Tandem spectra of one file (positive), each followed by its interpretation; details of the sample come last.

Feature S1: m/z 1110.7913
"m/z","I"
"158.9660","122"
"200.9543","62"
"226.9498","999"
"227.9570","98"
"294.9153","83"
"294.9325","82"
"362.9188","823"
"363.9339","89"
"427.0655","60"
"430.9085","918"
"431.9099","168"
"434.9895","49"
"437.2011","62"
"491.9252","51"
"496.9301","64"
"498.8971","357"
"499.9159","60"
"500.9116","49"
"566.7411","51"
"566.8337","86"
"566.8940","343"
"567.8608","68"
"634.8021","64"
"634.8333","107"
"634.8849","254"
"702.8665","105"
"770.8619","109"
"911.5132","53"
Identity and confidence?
Likely salt cluster ion: C16H12O28F6Na15+. Estimated probability 0.90. Eluted at 11.9 min.

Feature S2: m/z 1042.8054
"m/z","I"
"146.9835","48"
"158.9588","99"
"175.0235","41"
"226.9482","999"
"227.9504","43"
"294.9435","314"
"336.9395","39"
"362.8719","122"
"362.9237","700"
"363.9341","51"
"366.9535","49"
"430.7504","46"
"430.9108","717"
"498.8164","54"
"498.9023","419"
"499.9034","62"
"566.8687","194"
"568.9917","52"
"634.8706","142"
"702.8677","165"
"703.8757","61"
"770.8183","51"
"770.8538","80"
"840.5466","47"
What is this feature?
Likely salt cluster ion: C15H11O26F6Na14+. Estimated probability 0.94. Eluted at 11.9 min.

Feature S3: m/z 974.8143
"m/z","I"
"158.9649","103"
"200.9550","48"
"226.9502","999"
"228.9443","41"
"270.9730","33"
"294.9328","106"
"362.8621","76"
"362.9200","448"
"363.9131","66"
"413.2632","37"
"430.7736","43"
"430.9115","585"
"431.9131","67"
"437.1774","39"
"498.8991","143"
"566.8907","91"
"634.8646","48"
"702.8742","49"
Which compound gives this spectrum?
Likely salt cluster ion: C14H14O28Na15+. Estimated probability 0.65. Eluted at 11.9 min.

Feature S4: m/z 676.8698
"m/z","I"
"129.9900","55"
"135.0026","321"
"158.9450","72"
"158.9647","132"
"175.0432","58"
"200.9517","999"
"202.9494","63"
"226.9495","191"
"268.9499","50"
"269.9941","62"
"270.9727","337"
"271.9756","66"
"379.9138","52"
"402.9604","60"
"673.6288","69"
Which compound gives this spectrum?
Likely inorganic or metal-containing ion. Estimated probability 0.80. Eluted at 12.0 min.

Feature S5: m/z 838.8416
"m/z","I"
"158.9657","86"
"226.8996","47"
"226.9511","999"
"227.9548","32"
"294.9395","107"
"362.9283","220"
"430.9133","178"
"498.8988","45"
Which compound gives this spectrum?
Likely salt cluster ion: C12H8O20F6Na11+. Estimated probability 0.89. Eluted at 12.0 min.

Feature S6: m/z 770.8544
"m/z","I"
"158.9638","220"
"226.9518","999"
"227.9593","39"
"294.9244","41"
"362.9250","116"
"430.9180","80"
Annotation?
Likely salt cluster ion: C11H7O18F6Na10+. This scan alone may not settle the call. Estimated probability 0.67. Eluted at 12.0 min.

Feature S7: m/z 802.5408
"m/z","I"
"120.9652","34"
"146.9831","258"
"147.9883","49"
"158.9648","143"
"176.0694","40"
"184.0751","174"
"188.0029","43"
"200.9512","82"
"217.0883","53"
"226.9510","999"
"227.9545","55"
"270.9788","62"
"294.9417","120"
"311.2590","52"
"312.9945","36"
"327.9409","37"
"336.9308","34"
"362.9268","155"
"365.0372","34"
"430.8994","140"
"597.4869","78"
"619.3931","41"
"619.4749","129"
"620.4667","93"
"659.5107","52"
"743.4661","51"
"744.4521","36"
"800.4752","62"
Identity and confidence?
Tentative composition C46H77NO8P+. This scan alone may not settle the call. Much of the strong signal is not assigned to this ion. Eluted at 12.1 min.

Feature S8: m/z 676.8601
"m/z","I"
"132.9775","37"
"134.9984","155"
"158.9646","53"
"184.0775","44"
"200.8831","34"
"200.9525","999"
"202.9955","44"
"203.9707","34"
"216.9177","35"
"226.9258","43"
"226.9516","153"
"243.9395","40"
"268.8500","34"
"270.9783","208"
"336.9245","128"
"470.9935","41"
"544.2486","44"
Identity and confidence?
Likely inorganic or metal-containing ion. Estimated probability 0.80. Eluted at 12.1 min.

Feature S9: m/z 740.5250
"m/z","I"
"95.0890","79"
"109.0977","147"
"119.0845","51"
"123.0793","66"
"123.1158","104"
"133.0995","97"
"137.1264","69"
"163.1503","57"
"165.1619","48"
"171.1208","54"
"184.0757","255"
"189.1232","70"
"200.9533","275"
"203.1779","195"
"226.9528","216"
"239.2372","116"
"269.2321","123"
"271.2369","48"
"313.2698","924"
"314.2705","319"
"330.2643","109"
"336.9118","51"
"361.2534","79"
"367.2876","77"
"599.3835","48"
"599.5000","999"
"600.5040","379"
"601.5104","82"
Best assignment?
Composition C41H75NO8P+; not identified further. This scan alone may not settle the call. Estimated probability 0.93. Eluted at 12.1 min.
Assigned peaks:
599.5000 = C39H67O4+
361.2534 = C26H33O+
330.2643 = C18H36NO4+
239.2372 = C16H31O+
203.1779 = C15H23+
184.0757 = C12H10NO+
123.1158 = C9H15+
123.0793 = C8H11O+
119.0845 = C9H11+

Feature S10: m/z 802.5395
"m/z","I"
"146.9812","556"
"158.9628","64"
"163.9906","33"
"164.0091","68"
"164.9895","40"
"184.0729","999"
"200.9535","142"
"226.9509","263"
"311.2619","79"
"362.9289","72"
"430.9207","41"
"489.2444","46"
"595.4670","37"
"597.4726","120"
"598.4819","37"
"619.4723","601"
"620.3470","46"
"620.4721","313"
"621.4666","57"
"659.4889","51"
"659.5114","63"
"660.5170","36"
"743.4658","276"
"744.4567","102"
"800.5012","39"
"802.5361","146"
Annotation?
Likely the lipid PC 38:8 (C46H76NO8P, [M+H]+). Estimated probability 0.71. Eluted at 12.2 min.
Assigned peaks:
802.5361 = precursor
744.4567 = C42H67NO8P+ loss of C4H10
743.4658 = C43H68O8P+ loss of C3H9N
184.0729 = C5H15NO4P+
164.0091 = C4H7NO4P+

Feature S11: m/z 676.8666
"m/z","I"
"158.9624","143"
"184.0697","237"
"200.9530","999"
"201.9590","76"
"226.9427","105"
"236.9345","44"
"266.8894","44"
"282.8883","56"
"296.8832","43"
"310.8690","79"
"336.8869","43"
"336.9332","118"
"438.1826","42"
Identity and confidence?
Likely inorganic or metal-containing ion. Estimated probability 0.80. Eluted at 12.3 min.

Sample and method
Source given for the study: animalia
Instrument: maXis
Preparation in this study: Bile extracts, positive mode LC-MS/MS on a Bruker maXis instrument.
Method: positive mode LC-MS/MS, maXis
Material: bile
Study: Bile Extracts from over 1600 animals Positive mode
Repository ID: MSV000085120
